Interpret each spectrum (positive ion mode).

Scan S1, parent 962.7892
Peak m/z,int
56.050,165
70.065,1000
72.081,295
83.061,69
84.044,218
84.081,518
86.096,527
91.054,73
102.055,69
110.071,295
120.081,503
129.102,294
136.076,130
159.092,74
Small ions: 129.102 C6H13N2O+, 120.081 C8H10N+, 110.071 C5H8N3+, 86.096 C5H12N+, 84.081 C5H10N+, 84.044 C4H6NO+, 72.081 C4H10N+, 70.065 C4H8N+. Often a marker: 120.081 (phenylalanine immonium), 110.071 (histidine immonium), 86.096 (leucine or isoleucine immonium); isomers are possible. It comes off at 316 s.

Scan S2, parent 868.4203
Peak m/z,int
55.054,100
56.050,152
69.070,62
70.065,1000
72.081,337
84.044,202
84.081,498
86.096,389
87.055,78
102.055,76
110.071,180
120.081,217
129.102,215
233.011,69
Small ions: 129.102 C6H13N2O+, 120.081 C8H10N+, 110.071 C5H8N3+, 86.096 C5H12N+, 84.081 C5H10N+, 84.044 C4H6NO+, 72.081 C4H10N+, 70.065 C4H8N+. Often a marker: 120.081 (phenylalanine immonium), 110.071 (histidine immonium), 86.096 (leucine or isoleucine immonium); isomers are possible. It comes off at 350 s.

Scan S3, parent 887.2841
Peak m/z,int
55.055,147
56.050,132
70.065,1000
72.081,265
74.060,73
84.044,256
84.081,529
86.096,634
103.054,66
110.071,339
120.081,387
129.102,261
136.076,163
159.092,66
Small ions: 129.102 C6H13N2O+, 120.081 C8H10N+, 110.071 C5H8N3+, 86.096 C5H12N+, 84.081 C5H10N+, 84.044 C4H6NO+, 72.081 C4H10N+, 70.065 C4H8N+. Often a marker: 120.081 (phenylalanine immonium), 110.071 (histidine immonium), 86.096 (leucine or isoleucine immonium); isomers are possible. It comes off at 313 s.

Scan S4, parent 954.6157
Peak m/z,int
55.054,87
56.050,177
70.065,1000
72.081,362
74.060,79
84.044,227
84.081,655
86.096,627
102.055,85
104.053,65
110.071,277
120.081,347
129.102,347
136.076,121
Small ions: 129.102 C6H13N2O+, 120.081 C8H10N+, 110.071 C5H8N3+, 86.096 C5H12N+, 84.081 C5H10N+, 84.044 C4H6NO+, 72.081 C4H10N+, 70.065 C4H8N+. Often a marker: 120.081 (phenylalanine immonium), 110.071 (histidine immonium), 86.096 (leucine or isoleucine immonium); isomers are possible. It comes off at 312 s.

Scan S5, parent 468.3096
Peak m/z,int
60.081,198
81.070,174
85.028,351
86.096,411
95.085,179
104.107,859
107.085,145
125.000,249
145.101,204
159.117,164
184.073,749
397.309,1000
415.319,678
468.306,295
Ion formula C22H47NO7P+; adduct and structure open. Likely class: Glycerophospholipids. Estimated probability 0.90. It comes off at 417 s.

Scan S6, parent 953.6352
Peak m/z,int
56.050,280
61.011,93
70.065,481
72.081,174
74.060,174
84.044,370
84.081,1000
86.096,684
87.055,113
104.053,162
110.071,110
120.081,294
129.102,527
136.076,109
Small ions: 129.102 C6H13N2O+, 120.081 C8H10N+, 86.096 C5H12N+, 84.081 C5H10N+, 84.044 C4H6NO+, 72.081 C4H10N+, 70.065 C4H8N+, 56.050 C3H6N+. Often a marker: 120.081 (phenylalanine immonium), 86.096 (leucine or isoleucine immonium), 84.081 (lysine or pipecolate immonium); isomers are possible. It comes off at 350 s.

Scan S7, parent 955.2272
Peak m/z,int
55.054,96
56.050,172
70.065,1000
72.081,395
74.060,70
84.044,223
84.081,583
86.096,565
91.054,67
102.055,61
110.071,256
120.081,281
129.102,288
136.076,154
Small ions: 129.102 C6H13N2O+, 120.081 C8H10N+, 110.071 C5H8N3+, 86.096 C5H12N+, 84.081 C5H10N+, 84.044 C4H6NO+, 72.081 C4H10N+, 70.065 C4H8N+. Often a marker: 120.081 (phenylalanine immonium), 110.071 (histidine immonium), 86.096 (leucine or isoleucine immonium); isomers are possible. It comes off at 318 s.

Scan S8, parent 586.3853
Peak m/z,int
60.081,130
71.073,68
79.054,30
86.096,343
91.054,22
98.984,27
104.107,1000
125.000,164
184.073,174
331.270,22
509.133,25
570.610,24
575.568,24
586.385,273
A weak lead: LPC 23:4, C31H56NO7P, [M+H]+. Estimated probability 0.58. It comes off at 455 s.

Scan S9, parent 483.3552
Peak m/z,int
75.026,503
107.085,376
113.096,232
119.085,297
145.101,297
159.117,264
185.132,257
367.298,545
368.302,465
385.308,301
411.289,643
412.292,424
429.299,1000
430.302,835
Small ions: 159.117 C12H15+, 145.101 C11H13+, 119.085 C9H11+, 113.096 C7H13O+, 107.085 C8H11+. It comes off at 382 s.

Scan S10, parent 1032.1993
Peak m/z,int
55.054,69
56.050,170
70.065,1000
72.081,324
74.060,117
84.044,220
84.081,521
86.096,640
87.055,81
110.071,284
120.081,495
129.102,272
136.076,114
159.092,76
Small ions: 129.102 C6H13N2O+, 120.081 C8H10N+, 110.071 C5H8N3+, 86.096 C5H12N+, 84.081 C5H10N+, 84.044 C4H6NO+, 72.081 C4H10N+, 70.065 C4H8N+. Often a marker: 120.081 (phenylalanine immonium), 110.071 (histidine immonium), 86.096 (leucine or isoleucine immonium); isomers are possible. It comes off at 319 s.

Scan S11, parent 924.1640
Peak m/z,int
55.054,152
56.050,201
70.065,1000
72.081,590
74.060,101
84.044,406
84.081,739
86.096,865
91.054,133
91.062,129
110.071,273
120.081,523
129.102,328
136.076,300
Small ions: 136.076 C8H10NO+, 129.102 C6H13N2O+, 120.081 C8H10N+, 86.096 C5H12N+, 84.081 C5H10N+, 84.044 C4H6NO+, 72.081 C4H10N+, 70.065 C4H8N+. Often a marker: 136.076 (tyrosine immonium), 120.081 (phenylalanine immonium), 86.096 (leucine or isoleucine immonium); isomers are possible. It comes off at 327 s.

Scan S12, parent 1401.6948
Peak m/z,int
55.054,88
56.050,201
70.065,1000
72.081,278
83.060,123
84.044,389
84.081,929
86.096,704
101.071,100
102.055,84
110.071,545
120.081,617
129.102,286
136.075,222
Small ions: 129.102 C6H13N2O+, 120.081 C8H10N+, 110.071 C5H8N3+, 86.096 C5H12N+, 84.081 C5H10N+, 84.044 C4H6NO+, 72.081 C4H10N+, 70.065 C4H8N+. Often a marker: 120.081 (phenylalanine immonium), 110.071 (histidine immonium), 86.096 (leucine or isoleucine immonium); isomers are possible. It comes off at 316 s.

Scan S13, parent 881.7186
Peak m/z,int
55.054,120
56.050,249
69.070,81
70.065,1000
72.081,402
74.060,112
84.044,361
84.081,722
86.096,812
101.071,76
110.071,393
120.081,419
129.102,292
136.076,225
Small ions: 129.102 C6H13N2O+, 120.081 C8H10N+, 110.071 C5H8N3+, 86.096 C5H12N+, 84.081 C5H10N+, 84.044 C4H6NO+, 72.081 C4H10N+, 70.065 C4H8N+. Often a marker: 120.081 (phenylalanine immonium), 110.071 (histidine immonium), 86.096 (leucine or isoleucine immonium); isomers are possible. It comes off at 317 s.

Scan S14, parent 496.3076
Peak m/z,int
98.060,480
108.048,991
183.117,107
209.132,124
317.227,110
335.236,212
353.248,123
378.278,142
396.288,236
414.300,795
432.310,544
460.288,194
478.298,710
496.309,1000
Likely formula C27H45NO5S ([M+H]+, ion C27H46NO5S+). Likely class: Steroids and steroid derivatives. Estimated probability 0.88. It comes off at 315 s.
Structure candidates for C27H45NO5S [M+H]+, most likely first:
  CC(CCC(=O)NCCS(C)=O)C1CCC2C3C(=O)CC4CC(O)CCC4(C)C3CC(O)C12C, p=0.30
  none of these, p=0.70

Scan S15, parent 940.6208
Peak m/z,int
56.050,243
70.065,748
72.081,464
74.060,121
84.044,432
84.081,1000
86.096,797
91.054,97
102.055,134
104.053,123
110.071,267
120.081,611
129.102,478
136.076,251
Small ions: 129.102 C6H13N2O+, 120.081 C8H10N+, 110.071 C5H8N3+, 86.096 C5H12N+, 84.081 C5H10N+, 84.044 C4H6NO+, 72.081 C4H10N+, 70.065 C4H8N+. Often a marker: 120.081 (phenylalanine immonium), 110.071 (histidine immonium), 86.096 (leucine or isoleucine immonium); isomers are possible. It comes off at 317 s.

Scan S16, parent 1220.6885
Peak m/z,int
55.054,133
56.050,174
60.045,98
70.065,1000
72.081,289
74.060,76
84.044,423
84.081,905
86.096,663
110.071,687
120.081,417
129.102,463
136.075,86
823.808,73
Small ions: 129.102 C6H13N2O+, 120.081 C8H10N+, 110.071 C5H8N3+, 86.096 C5H12N+, 84.081 C5H10N+, 84.044 C4H6NO+, 72.081 C4H10N+, 70.065 C4H8N+. Often a marker: 120.081 (phenylalanine immonium), 110.071 (histidine immonium), 86.096 (leucine or isoleucine immonium); isomers are possible. It comes off at 317 s.

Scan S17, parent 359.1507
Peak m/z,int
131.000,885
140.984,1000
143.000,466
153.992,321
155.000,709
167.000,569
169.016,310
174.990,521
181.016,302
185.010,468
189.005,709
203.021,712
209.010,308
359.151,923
Reads as metal adduct ion. Estimated probability 0.81. It comes off at 495 s.

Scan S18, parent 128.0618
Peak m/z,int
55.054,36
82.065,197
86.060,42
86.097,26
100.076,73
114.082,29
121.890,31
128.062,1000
No confident match or formula. It comes off at 368 s.

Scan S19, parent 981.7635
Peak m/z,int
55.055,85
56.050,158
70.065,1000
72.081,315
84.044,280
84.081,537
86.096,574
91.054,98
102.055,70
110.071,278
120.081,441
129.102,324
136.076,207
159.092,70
Small ions: 129.102 C6H13N2O+, 120.081 C8H10N+, 110.071 C5H8N3+, 86.096 C5H12N+, 84.081 C5H10N+, 84.044 C4H6NO+, 72.081 C4H10N+, 70.065 C4H8N+. Often a marker: 120.081 (phenylalanine immonium), 110.071 (histidine immonium), 86.096 (leucine or isoleucine immonium); isomers are possible. It comes off at 317 s.

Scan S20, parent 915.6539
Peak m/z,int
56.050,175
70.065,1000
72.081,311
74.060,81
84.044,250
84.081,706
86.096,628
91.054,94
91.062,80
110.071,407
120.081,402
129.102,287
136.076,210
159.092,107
Small ions: 129.102 C6H13N2O+, 120.081 C8H10N+, 110.071 C5H8N3+, 86.096 C5H12N+, 84.081 C5H10N+, 84.044 C4H6NO+, 72.081 C4H10N+, 70.065 C4H8N+. Often a marker: 120.081 (phenylalanine immonium), 110.071 (histidine immonium), 86.096 (leucine or isoleucine immonium); isomers are possible. It comes off at 313 s.

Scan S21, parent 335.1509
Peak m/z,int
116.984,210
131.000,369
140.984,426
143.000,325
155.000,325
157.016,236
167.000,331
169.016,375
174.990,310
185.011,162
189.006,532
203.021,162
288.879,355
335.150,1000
Reads as nickel adduct ion (NiC18H29O2+). Estimated probability 0.67. It comes off at 439 s.

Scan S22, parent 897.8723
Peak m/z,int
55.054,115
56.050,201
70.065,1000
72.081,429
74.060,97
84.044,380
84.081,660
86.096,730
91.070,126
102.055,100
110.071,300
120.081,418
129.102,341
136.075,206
Small ions: 129.102 C6H13N2O+, 120.081 C8H10N+, 110.071 C5H8N3+, 86.096 C5H12N+, 84.081 C5H10N+, 84.044 C4H6NO+, 72.081 C4H10N+, 70.065 C4H8N+. Often a marker: 120.081 (phenylalanine immonium), 110.071 (histidine immonium), 86.096 (leucine or isoleucine immonium); isomers are possible. It comes off at 315 s.

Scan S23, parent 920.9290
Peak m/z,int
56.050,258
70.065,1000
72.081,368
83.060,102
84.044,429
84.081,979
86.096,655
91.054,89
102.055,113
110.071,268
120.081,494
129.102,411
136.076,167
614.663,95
Small ions: 129.102 C6H13N2O+, 120.081 C8H10N+, 110.071 C5H8N3+, 86.096 C5H12N+, 84.081 C5H10N+, 84.044 C4H6NO+, 72.081 C4H10N+, 70.065 C4H8N+. Often a marker: 120.081 (phenylalanine immonium), 110.071 (histidine immonium), 86.096 (leucine or isoleucine immonium); isomers are possible. It comes off at 319 s.

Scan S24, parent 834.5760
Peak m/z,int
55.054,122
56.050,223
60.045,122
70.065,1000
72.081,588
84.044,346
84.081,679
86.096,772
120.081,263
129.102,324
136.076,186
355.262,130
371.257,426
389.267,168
Small ions: 129.102 C6H13N2O+, 120.081 C8H10N+, 86.096 C5H12N+, 84.081 C5H10N+, 84.044 C4H6NO+, 72.081 C4H10N+, 70.065 C4H8N+, 56.050 C3H6N+. Often a marker: 120.081 (phenylalanine immonium), 86.096 (leucine or isoleucine immonium), 84.081 (lysine or pipecolate immonium); isomers are possible. It comes off at 331 s.

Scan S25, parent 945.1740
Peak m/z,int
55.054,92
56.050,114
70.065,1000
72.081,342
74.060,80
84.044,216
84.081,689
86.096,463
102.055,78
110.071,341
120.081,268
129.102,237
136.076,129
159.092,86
Small ions: 129.102 C6H13N2O+, 120.081 C8H10N+, 110.071 C5H8N3+, 86.096 C5H12N+, 84.081 C5H10N+, 84.044 C4H6NO+, 72.081 C4H10N+, 70.065 C4H8N+. Often a marker: 120.081 (phenylalanine immonium), 110.071 (histidine immonium), 86.096 (leucine or isoleucine immonium); isomers are possible. It comes off at 315 s.

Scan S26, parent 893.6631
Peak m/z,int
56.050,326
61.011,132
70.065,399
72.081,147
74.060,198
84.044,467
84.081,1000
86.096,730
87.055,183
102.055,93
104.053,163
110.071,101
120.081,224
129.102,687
Small ions: 129.102 C6H13N2O+, 120.081 C8H10N+, 86.096 C5H12N+, 84.081 C5H10N+, 84.044 C4H6NO+, 74.060 C3H8NO+, 70.065 C4H8N+, 56.050 C3H6N+. Often a marker: 120.081 (phenylalanine immonium), 86.096 (leucine or isoleucine immonium), 84.081 (lysine or pipecolate immonium); isomers are possible. It comes off at 400 s.

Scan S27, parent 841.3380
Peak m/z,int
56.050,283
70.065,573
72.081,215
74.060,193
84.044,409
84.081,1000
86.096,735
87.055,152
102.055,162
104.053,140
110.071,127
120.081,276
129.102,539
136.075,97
Small ions: 129.102 C6H13N2O+, 120.081 C8H10N+, 86.096 C5H12N+, 84.081 C5H10N+, 84.044 C4H6NO+, 72.081 C4H10N+, 70.065 C4H8N+, 56.050 C3H6N+. Often a marker: 120.081 (phenylalanine immonium), 86.096 (leucine or isoleucine immonium), 84.081 (lysine or pipecolate immonium); isomers are possible. It comes off at 333 s.

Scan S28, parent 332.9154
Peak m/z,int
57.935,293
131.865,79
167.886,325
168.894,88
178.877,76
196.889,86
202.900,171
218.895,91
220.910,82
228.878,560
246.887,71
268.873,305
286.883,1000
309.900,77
Reads as inorganic or metal-containing ion. Estimated probability 0.80. It comes off at 461 s.

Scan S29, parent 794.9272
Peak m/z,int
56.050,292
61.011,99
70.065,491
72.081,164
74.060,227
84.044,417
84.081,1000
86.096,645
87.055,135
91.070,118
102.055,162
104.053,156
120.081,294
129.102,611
Small ions: 129.102 C6H13N2O+, 120.081 C8H10N+, 86.096 C5H12N+, 84.081 C5H10N+, 84.044 C4H6NO+, 74.060 C3H8NO+, 70.065 C4H8N+, 56.050 C3H6N+. Often a marker: 120.081 (phenylalanine immonium), 86.096 (leucine or isoleucine immonium), 84.081 (lysine or pipecolate immonium); isomers are possible. It comes off at 348 s.

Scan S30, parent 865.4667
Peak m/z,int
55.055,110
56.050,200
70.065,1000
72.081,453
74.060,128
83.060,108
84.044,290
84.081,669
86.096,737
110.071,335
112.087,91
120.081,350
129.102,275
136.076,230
Small ions: 129.102 C6H13N2O+, 120.081 C8H10N+, 110.071 C5H8N3+, 86.096 C5H12N+, 84.081 C5H10N+, 84.044 C4H6NO+, 72.081 C4H10N+, 70.065 C4H8N+. Often a marker: 120.081 (phenylalanine immonium), 110.071 (histidine immonium), 86.096 (leucine or isoleucine immonium); isomers are possible. It comes off at 315 s.

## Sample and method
Source: Mus musculus
MS platform: Q Exactive
Material: ileum
Extract: 70% methanol
Data set: BAAT knockout mouse metabolome
Keywords: Mouse, bile acid, BAAT
